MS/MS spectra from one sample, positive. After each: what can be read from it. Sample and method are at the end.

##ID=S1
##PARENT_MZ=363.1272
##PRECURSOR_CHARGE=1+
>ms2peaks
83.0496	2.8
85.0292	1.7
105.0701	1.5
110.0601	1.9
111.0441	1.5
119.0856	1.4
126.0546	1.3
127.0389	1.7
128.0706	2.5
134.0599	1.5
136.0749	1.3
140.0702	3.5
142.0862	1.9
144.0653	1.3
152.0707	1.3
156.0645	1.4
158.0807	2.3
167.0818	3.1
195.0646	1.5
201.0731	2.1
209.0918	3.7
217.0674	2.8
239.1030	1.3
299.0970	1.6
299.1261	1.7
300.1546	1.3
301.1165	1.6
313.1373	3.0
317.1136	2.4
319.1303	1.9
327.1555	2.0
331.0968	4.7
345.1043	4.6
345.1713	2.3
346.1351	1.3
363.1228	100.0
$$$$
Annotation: Low-mass fragments fit 167.0818 C8H11N2O2+, 152.0707 C8H10NO2+, 119.0856 C9H11+, 111.0441 C6H7O2+, 110.0601 C6H8NO+, 105.0701 C8H9+, 85.0292 C4H5O2+, 83.0496 C5H7O+. No formula scored well. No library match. Retention 0.9 min.

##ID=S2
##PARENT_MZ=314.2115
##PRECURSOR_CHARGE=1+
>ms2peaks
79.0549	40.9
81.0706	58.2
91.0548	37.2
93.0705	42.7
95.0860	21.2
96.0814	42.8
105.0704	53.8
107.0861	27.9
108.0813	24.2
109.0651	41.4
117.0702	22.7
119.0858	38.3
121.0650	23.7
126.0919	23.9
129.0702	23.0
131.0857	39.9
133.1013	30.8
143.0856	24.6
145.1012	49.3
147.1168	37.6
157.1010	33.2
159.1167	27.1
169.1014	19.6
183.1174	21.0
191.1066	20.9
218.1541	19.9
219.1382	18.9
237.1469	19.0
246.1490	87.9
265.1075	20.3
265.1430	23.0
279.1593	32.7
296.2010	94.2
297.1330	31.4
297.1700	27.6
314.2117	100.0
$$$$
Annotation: Ion formula C20H28NO2+; adduct and structure open. (p = 1.00). Retention 7.7 min.
Peak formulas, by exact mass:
  314.2117 = C20H28NO2+ (precursor)
  246.1490 = C15H20NO2+
  219.1382 = C14H19O2+
  218.1541 = C14H20NO+
  191.1066 = C12H15O2+
  183.1174 = C14H15+
  169.1014 = C13H13+
  159.1167 = C12H15+
  157.1010 = C12H13+
  147.1168 = C11H15+
  143.0856 = C11H11+
  131.0857 = C10H11+
  129.0702 = C10H9+
  126.0919 = C7H12NO+
  121.0650 = C8H9O+
  119.0858 = C9H11+
  117.0702 = C9H9+
  109.0651 = C7H9O+
  108.0813 = C7H10N+
  107.0861 = C8H11+
  105.0704 = C8H9+
  96.0814 = C6H10N+
  95.0860 = C7H11+
  93.0705 = C7H9+
  91.0548 = C7H7+
  81.0706 = C6H9+
  79.0549 = C6H7+

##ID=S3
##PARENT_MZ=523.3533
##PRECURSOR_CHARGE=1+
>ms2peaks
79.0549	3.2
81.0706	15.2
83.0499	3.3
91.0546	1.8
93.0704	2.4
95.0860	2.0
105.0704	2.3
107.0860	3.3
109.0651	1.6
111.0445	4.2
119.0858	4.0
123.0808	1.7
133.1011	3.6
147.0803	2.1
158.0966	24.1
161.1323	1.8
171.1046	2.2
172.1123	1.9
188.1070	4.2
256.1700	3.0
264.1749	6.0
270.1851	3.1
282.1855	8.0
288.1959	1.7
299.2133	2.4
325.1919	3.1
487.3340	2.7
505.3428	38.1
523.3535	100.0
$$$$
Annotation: Ion formula C32H47N2O4+; adduct and structure open. (p = 0.93). Retention 7.6 min.
Peak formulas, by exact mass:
  523.3535 = C32H47N2O4+ (precursor)
  487.3340 = C32H43N2O2+
  325.1919 = C20H25N2O2+
  299.2133 = C19H27N2O+
  282.1855 = C19H24NO+
  264.1749 = C19H22N+
  256.1700 = C17H22NO+
  188.1070 = C12H14NO+
  172.1123 = C12H14N+
  161.1323 = C12H17+
  158.0966 = C11H12N+
  147.0803 = C10H11O+
  123.0808 = C8H11O+
  119.0858 = C9H11+
  111.0445 = C6H7O2+
  109.0651 = C7H9O+
  107.0860 = C8H11+
  105.0704 = C8H9+
  95.0860 = C7H11+
  93.0704 = C7H9+
  91.0546 = C7H7+
  83.0499 = C5H7O+
  81.0706 = C6H9+
  79.0549 = C6H7+

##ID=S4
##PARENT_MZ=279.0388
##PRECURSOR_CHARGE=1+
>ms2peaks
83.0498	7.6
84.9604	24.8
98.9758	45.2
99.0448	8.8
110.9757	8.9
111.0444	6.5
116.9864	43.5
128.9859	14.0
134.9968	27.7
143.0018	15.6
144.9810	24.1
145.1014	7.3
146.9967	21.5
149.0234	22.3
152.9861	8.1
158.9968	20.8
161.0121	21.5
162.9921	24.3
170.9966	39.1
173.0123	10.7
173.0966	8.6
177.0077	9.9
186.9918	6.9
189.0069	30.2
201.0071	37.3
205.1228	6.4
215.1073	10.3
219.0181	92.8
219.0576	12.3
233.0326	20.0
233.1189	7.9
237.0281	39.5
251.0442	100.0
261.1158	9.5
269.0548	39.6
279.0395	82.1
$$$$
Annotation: Likely calcium adduct ion: CaC8H15O8+. (p = 0.87). Retention 0.8 min.

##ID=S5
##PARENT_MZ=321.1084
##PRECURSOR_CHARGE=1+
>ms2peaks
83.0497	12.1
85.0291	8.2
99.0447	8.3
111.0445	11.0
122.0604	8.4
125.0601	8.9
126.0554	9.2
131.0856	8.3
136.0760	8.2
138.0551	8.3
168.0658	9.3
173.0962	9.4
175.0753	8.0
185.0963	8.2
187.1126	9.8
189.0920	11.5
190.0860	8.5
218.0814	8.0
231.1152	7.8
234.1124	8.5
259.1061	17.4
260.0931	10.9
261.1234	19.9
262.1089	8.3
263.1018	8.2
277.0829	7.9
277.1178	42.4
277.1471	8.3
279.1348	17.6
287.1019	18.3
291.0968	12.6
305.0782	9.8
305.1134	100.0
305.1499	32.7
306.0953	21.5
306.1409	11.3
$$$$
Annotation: Tentative composition C15H17N2O6+. This ion alone may not settle the call. Retention 1.7 min.

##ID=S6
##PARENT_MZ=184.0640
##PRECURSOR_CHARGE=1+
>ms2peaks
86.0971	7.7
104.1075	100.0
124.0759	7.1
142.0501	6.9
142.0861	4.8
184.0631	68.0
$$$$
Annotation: Precursor loses SO3 to 104.1075. Low-mass fragments fit 104.1075 C5H14NO+, 86.0971 C5H12N+. Formula candidates: C5H14NO4S+ (score 0.20, explains 32%). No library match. Retention 0.8 min.

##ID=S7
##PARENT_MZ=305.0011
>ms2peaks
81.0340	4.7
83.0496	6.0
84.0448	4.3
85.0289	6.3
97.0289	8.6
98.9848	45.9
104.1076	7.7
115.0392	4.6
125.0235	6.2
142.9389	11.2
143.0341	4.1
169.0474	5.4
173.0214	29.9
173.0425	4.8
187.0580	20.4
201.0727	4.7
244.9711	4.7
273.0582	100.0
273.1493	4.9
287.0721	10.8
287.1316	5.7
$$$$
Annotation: Low-mass fragments fit 125.0235 C6H5O3+, 104.1076 C5H14NO+, 97.0289 C5H5O2+, 85.0289 C4H5O2+, 83.0496 C5H7O+. No formula scored well. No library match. Retention 0.6 min.

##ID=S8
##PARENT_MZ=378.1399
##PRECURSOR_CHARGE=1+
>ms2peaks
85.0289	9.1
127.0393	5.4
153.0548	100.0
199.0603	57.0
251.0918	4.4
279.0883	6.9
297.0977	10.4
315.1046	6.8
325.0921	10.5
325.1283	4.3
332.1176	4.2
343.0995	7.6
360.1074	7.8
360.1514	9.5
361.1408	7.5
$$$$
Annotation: Tentative composition C15H24NO10+. (p = 0.57). Retention 2.5 min.
Peak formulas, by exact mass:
  325.0921 = C15H17O8+
  297.0977 = C14H17O7+
  279.0883 = C14H15O6+
  251.0918 = C13H15O5+
  199.0603 = C9H11O5+
  153.0548 = C8H9O3+
  127.0393 = C6H7O3+
  85.0289 = C4H5O2+

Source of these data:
Source given for the study: environmental samples
Mass spectrometer: Q Exactive
Preparation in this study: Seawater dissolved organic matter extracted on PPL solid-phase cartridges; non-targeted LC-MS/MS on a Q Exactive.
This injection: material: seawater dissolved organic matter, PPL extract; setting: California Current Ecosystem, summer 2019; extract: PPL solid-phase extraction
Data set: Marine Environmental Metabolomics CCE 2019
